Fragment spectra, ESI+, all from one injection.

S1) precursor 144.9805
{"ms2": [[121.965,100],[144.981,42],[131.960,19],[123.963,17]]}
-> Likely inorganic or metal-containing ion. Eluted at 552 s.

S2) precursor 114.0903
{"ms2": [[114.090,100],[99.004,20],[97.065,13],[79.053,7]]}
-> Composition C6H12NO+; not identified further. A better scan would help confirm this. Eluted at 585 s.
Peaks: 114.090: C6H12NO+ (precursor) | 97.065: C6H9O+ loss of NH3 | 79.053: C6H7+ loss of H2O + NH3

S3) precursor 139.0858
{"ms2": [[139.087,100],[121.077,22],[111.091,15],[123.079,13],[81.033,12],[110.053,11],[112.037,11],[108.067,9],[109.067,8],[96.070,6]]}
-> Ion formula probably C7H11N2O+. Eluted at 541 s.
Candidates for C7H10N2O [M+H]+, with the chance of each: 0.10 2,3,4a,5,6,7-hexahydrocyclopenta[d]pyridazin-4-one, O=C1NNC=C2CCCC12 | 0.04 2-methyl-4,5,6,6a-tetrahydrocyclopenta[d]imidazol-5-ol, CC1=NC2CC(O)CC2=N1 | 0.86 something else
Peaks: 139.087: C7H11N2O+ (precursor) | 121.077: C7H9N2+ loss of H2O | 111.091: C6H11N2+ loss of CO | 81.033: C5H5O+ loss of C2H6N2

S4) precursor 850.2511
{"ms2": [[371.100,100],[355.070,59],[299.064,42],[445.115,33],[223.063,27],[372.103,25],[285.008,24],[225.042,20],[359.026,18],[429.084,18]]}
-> Likely siloxane background ion. Eluted at 531 s.

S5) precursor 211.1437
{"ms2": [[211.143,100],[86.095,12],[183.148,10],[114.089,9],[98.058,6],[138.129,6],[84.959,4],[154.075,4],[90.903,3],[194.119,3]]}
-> [M+H]+ of C11H18N2O2; a weak lead is Cyclo(proline-leucine), CC(C)CC1NC(=O)C2CCCN2C1=O or something close to it. Eluted at 614 s.

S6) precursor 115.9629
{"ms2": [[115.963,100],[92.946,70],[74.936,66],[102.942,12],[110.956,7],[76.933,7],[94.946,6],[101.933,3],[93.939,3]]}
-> Likely inorganic or metal-containing ion. Eluted at 603 s.

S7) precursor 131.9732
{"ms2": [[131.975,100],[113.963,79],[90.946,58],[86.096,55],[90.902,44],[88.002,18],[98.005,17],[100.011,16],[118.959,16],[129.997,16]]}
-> Likely inorganic or metal-containing ion. A better scan would help confirm this. Eluted at 605 s.

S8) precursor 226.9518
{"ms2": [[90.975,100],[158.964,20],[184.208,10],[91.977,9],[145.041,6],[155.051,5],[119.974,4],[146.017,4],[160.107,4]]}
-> Probably not a sample metabolite as such: salt cluster ion, C3HO4F3Na3+. Eluted at 600 s.

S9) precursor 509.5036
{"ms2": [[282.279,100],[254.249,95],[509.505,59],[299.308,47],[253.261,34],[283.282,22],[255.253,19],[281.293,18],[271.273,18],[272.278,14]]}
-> Likely N-[2-(tetradecanoylamino)ethyl]hexadecanamide, CCCCCCCCCCCCCCCC(=O)NCCNC(=O)CCCCCCCCCCCCC or a close isomer (C32H64N2O2, [M+H]+). Likely class: Fatty Acyls. Eluted at 559 s.
Candidates for C32H64N2O2 [M+H]+, with the chance of each: 0.75 N-[2-(tetradecanoylamino)ethyl]hexadecanamide, CCCCCCCCCCCCCCCC(=O)NCCNC(=O)CCCCCCCCCCCCC | 0.25 something else
Peaks: 509.505: C32H65N2O2+ (precursor) | 299.308: C18H39N2O+ | 282.279: C18H36NO+ | 281.293: C18H37N2+ | 271.273: C16H35N2O+ | 254.249: C16H32NO+ | 253.261: C16H33N2+

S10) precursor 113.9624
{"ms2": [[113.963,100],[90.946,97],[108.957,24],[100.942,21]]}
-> Likely inorganic or metal-containing ion. A better scan would help confirm this. Eluted at 606 s.

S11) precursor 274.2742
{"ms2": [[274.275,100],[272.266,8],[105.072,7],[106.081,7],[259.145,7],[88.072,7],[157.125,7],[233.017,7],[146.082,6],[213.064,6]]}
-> Ion formula probably C16H36NO2+. A better scan would help confirm this. Eluted at 538 s.

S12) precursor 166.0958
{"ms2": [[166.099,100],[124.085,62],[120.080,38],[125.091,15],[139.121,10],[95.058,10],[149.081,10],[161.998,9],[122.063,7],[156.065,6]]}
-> Ion formula probably C8H12N3O+. A better scan would help confirm this. Eluted at 590 s.

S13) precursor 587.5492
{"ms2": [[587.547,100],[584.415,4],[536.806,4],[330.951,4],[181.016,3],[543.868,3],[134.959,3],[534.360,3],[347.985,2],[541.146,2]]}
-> Composition C36H72N2NaO2+; not identified further. This ion alone may not settle the call. Eluted at 569 s.

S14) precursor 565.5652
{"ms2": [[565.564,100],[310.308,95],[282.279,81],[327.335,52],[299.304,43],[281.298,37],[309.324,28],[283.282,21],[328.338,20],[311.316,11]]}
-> Likely N-[2-(hexadecanoylamino)ethyl]octadecanamide, CCCCCCCCCCCCCCCCCC(=O)NCCNC(=O)CCCCCCCCCCCCCCC or a close isomer (C36H72N2O2, [M+H]+). Eluted at 564 s.
Candidates for C36H72N2O2 [M+H]+, with the chance of each: 0.72 N-[2-(hexadecanoylamino)ethyl]octadecanamide, CCCCCCCCCCCCCCCCCC(=O)NCCNC(=O)CCCCCCCCCCCCCCC | 0.28 something else
Peaks: 565.564: C36H73N2O2+ (precursor) | 327.335: C20H43N2O+ | 310.308: C20H40NO+ | 309.324: C20H41N2+ | 299.304: C18H39N2O+ | 282.279: C18H36NO+

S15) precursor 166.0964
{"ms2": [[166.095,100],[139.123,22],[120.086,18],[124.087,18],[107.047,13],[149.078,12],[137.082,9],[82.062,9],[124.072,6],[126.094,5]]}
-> Losses from the precursor: C2H2O to 124.087. Eluted at 559 s.

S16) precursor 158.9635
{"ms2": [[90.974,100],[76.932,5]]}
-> Probably not a sample metabolite as such: salt cluster ion, C2H2O4Na3+. A better scan would help confirm this. Eluted at 601 s.

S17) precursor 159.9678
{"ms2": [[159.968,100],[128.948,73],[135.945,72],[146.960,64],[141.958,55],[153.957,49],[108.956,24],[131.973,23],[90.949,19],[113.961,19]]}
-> Likely inorganic or metal-containing ion. Eluted at 616 s.

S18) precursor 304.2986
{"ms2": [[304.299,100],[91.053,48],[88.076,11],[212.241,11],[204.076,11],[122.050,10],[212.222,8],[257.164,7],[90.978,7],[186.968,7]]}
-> [M]+ of C21H38N; a weak lead is Benzododecinium, CCCCCCCCCCCC[N+](C)(C)Cc1ccccc1 or something close to it. Eluted at 593 s.

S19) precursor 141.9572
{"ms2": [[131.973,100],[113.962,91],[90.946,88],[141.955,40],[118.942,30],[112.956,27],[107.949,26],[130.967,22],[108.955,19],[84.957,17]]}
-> Likely inorganic or metal-containing ion. Eluted at 608 s.

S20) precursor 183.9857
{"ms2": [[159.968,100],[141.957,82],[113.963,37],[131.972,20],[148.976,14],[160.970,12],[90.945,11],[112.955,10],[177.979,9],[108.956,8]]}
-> Likely inorganic or metal-containing ion. Eluted at 617 s.

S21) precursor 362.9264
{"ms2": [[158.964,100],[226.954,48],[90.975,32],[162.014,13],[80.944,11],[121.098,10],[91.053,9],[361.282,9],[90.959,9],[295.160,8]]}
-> Likely inorganic or metal-containing ion. Eluted at 598 s.

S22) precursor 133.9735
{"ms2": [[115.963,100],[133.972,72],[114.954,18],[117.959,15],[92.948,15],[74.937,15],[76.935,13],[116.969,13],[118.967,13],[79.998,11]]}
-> Ion C3H4NOS2+, likely [M+H]+ of C3H3NOS2; structure open. A better scan would help confirm this. Eluted at 603 s.
Peaks: 133.972: C3H4NOS2+ (precursor) | 115.963: C3H2NS2+ loss of H2O

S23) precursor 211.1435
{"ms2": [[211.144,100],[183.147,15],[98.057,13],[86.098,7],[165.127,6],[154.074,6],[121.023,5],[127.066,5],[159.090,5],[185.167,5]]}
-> Ion C11H19N2O2+, likely [M+H]+ of C11H18N2O2; structure open. Eluted at 566 s.

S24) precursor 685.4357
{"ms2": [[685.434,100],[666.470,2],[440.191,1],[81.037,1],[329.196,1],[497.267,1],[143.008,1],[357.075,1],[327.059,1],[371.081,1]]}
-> Ion formula probably C42H63NaO4P+. This ion alone may not settle the call. Eluted at 573 s.

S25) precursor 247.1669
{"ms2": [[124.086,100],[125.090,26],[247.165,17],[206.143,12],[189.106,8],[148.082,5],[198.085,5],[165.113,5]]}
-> Ion formula probably C12H19N6+. Eluted at 599 s.
Peaks: 247.165: C12H19N6+ (precursor) | 165.113: C8H13N4+ loss of C4H6N2 | 124.086: C6H10N3+

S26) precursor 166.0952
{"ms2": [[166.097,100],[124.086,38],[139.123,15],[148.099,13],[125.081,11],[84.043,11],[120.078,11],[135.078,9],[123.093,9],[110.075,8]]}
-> Not annotated. Eluted at 524 s.

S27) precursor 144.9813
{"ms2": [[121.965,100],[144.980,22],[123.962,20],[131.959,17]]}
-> Likely inorganic or metal-containing ion. Eluted at 590 s.

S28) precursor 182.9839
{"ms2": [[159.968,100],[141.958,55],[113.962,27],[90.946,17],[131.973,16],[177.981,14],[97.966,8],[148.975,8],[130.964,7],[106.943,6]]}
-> Likely inorganic or metal-containing ion. Eluted at 608 s.

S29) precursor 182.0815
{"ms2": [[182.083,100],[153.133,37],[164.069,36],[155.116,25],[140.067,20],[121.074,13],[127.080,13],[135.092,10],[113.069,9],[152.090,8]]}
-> Ion formula probably C9H12NO3+. A better scan would help confirm this. Eluted at 532 s.

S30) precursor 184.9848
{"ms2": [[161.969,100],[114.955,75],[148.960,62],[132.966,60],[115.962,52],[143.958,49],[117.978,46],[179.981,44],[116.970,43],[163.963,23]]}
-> Likely inorganic or metal-containing ion. Eluted at 602 s.

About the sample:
MS platform: maXis 4G
Sample metadata: run type: blank
Project: AMG Bloom Attack
Repository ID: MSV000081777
